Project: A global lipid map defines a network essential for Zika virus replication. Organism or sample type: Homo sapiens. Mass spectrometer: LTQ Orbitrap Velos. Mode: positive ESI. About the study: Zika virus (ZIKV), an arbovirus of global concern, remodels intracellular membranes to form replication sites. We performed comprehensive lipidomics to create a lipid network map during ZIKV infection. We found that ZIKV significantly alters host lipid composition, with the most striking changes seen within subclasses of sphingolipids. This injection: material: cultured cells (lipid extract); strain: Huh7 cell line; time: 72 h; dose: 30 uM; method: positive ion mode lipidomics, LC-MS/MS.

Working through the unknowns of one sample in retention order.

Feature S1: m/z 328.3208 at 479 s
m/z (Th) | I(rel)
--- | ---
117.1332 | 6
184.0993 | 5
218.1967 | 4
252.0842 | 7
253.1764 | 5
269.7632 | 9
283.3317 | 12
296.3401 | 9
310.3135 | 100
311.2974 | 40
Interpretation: Ion formula C20H42NO2+; adduct and structure open.

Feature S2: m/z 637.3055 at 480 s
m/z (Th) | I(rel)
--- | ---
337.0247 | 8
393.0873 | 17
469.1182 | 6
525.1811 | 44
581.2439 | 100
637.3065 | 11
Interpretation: Ion formula probably C33H51O8P2+. Another ion of the same compound would help confirm this. Estimated probability 0.72.
Peak assignments: 637.3065 C33H51O8P2+ (precursor); 581.2439 C29H43O8P2+; 525.1811 C25H35O8P2+; 469.1182 C21H27O8P2+; 393.0873 C15H23O8P2+; 337.0247 C11H15O8P2+

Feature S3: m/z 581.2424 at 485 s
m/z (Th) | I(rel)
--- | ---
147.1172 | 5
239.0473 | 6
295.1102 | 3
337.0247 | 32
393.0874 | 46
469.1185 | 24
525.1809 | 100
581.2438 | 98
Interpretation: Losses from the precursor: C4H8 to 525.1809. Low-mass fragments fit 147.1172 C11H15+. Tentative formulas, best first: C29H43O8P2+, score 0.14. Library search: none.

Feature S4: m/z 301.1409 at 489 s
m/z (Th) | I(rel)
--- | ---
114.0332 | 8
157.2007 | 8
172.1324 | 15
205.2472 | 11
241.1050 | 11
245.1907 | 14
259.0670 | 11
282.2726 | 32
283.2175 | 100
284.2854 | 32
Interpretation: Ion formula C16H22NaO4+; adduct and structure open. Another ion of the same compound would help confirm this. Some main peaks are unassigned, so the spectrum may be mixed.

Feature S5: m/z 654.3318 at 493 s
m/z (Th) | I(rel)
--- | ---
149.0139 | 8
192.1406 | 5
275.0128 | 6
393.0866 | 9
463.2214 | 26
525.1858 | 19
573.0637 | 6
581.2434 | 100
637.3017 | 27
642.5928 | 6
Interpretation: Ion formula probably C33H54NO8P2+. The call may need more than this one scan. Estimated probability 0.69.
Peak assignments: 581.2434 C29H43O8P2+; 393.0866 C15H23O8P2+
Ranked candidates for C33H50O8P2 [M+NH4]+: 0.34 CC(C)(C)c1ccc(OP2(=O)OCC3(CO2)COP(=O)(Oc2ccc(C(C)(C)C)cc2C(C)(C)C)OC3)c(C(C)(C)C)c1; 0.66 other

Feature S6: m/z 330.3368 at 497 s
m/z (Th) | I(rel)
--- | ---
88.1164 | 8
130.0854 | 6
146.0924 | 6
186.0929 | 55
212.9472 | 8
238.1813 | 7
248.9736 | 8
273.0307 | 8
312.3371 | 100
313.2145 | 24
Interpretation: Ion formula probably C20H44NO2+. Some main peaks are unassigned, so the spectrum may be mixed.

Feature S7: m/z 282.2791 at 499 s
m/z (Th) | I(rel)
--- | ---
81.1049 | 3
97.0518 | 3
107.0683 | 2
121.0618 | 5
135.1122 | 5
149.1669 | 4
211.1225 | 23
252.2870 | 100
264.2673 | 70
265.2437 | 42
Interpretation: Ion formula C18H36NO+; adduct and structure open. Some main peaks are unassigned, so the spectrum may be mixed.

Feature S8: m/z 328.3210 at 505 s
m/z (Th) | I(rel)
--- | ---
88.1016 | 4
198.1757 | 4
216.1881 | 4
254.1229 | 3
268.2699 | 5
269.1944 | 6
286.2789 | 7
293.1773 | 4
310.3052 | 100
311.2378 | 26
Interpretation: Ion formula probably C20H42NO2+. Some main peaks are unassigned, so the spectrum may be mixed.

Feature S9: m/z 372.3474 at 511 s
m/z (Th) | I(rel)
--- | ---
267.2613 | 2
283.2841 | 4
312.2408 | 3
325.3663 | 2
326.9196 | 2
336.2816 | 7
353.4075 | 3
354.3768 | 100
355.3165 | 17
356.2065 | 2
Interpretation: Ion formula probably C22H46NO3+. Some main peaks are unassigned, so the spectrum may be mixed.

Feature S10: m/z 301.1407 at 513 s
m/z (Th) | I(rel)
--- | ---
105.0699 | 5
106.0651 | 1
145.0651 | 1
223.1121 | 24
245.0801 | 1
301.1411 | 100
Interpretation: Ion formula probably C16H22NaO4+. This scan alone may not settle the call. Estimated probability 0.75.
Peak assignments: 301.1411 C16H22NaO4+ (precursor); 223.1121 C16H15O+; 145.0651 C10H9O+; 105.0699 C8H9+

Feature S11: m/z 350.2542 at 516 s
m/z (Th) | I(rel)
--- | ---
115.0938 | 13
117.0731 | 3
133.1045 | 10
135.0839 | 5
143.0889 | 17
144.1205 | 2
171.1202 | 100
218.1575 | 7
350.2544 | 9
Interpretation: Tentative formulas, best first: C18H40NOS2+, score 0.21. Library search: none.

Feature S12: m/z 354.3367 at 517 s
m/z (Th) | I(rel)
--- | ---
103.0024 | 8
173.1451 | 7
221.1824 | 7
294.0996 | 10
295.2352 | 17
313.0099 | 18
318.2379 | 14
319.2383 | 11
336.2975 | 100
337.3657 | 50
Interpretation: Ion formula C22H44NO2+; adduct and structure open. This scan alone may not settle the call.

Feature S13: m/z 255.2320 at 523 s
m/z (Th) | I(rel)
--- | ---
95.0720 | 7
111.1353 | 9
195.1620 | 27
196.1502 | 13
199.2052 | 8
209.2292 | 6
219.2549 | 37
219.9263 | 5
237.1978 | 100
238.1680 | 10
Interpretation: Ion formula probably C16H31O2+. Some main peaks are unassigned, so the spectrum may be mixed.

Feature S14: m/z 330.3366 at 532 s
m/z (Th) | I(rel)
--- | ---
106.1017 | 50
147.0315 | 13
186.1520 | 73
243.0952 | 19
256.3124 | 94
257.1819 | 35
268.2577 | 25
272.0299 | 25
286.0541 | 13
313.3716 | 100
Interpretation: Ion formula probably C20H44NO2+.

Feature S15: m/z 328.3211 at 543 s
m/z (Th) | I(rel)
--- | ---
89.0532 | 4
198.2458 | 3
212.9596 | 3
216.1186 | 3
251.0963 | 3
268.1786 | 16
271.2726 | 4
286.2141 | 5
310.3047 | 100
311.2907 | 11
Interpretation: Ion formula C20H42NO2+; adduct and structure open. Some main peaks are unassigned, so the spectrum may be mixed.

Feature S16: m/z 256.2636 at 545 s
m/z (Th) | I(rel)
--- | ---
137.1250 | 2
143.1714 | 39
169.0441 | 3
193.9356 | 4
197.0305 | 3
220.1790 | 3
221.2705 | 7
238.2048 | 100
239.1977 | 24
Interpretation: Ion formula C16H34NO+; adduct and structure open. This scan alone may not settle the call. Some main peaks are unassigned, so the spectrum may be mixed.

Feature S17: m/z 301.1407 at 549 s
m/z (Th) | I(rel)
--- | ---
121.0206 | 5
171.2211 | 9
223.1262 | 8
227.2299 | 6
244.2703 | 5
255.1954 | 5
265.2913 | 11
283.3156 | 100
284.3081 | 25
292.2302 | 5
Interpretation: Ion formula C16H22NaO4+; adduct and structure open. This scan alone may not settle the call. Some main peaks are unassigned, so the spectrum may be mixed.

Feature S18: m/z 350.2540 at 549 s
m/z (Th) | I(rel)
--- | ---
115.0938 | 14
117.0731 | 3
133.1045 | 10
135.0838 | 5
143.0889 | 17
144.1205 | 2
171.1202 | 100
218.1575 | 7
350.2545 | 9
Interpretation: Tentative formulas, best first: C18H40NOS2+, score 0.18. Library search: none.

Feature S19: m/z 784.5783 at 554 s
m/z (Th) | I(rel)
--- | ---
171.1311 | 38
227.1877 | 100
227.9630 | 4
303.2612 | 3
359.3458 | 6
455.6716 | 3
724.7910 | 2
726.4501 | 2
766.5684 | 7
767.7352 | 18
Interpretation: Ion formula C40H82NO13+; adduct and structure open. This scan alone may not settle the call. Estimated probability 0.96.
Peak assignments: 766.5684 C40H80NO12+; 227.9630 C3H2NO11+

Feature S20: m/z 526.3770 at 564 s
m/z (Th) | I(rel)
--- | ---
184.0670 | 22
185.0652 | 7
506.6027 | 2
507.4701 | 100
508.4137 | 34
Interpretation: Ion formula C26H55NO7P+; adduct and structure open. What was isolated is the M+2 isotope of that ion.

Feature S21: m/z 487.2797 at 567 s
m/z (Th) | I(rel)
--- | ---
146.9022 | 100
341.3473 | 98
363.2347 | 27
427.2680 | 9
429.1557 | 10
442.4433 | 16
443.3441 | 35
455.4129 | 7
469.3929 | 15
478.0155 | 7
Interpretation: Ion formula probably C23H45NaO7P+. This scan alone may not settle the call. Some main peaks are unassigned, so the spectrum may be mixed.

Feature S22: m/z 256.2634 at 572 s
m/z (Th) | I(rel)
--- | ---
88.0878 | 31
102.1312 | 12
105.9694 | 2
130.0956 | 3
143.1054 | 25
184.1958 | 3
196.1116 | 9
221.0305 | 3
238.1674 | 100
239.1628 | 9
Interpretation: Ion formula probably C16H34NO+. This scan alone may not settle the call. Some main peaks are unassigned, so the spectrum may be mixed.

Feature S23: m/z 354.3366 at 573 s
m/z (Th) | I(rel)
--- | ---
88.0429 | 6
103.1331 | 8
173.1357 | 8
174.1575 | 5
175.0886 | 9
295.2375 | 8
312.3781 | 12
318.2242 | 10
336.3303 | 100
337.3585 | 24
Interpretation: Ion formula probably C22H44NO2+.

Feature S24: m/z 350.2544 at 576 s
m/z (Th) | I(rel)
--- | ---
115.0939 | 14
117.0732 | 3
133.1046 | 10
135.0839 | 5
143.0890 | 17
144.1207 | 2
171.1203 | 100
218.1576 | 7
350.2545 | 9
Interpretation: Tentative formulas, best first: C18H40NOS2+, score 0.21. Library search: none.

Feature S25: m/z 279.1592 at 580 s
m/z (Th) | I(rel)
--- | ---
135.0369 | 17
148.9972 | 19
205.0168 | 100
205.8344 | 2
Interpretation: Ion formula C16H23O4+; adduct and structure open. This scan alone may not settle the call. Some main peaks are unassigned, so the spectrum may be mixed.

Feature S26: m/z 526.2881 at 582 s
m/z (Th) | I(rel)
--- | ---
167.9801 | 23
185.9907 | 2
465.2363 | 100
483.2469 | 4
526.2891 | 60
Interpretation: Tentative formulas, best first: C27H41N3NaO6+, score 0.11. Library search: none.

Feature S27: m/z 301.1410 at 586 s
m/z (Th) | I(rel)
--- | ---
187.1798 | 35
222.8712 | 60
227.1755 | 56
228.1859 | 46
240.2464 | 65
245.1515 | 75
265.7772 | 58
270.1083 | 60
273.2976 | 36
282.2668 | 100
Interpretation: Ion formula C16H22NaO4+; adduct and structure open. Another ion of the same compound would help confirm this.

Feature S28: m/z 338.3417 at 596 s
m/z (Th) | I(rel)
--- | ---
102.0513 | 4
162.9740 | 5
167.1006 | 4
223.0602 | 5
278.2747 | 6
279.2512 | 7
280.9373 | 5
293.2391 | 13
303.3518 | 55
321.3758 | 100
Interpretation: Ion formula C22H44NO+; adduct and structure open. This scan alone may not settle the call. Some main peaks are unassigned, so the spectrum may be mixed.

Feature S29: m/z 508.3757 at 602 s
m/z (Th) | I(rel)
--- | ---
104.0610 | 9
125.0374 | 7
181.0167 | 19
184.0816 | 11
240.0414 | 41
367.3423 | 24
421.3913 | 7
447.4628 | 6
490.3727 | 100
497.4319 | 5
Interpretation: Ion formula probably C26H55NO6P+.

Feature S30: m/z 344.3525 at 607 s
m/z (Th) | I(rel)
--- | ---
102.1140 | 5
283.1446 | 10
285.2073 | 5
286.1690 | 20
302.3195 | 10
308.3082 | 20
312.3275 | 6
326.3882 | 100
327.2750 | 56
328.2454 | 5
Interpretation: Ion formula probably C21H46NO2+. Some main peaks are unassigned, so the spectrum may be mixed.
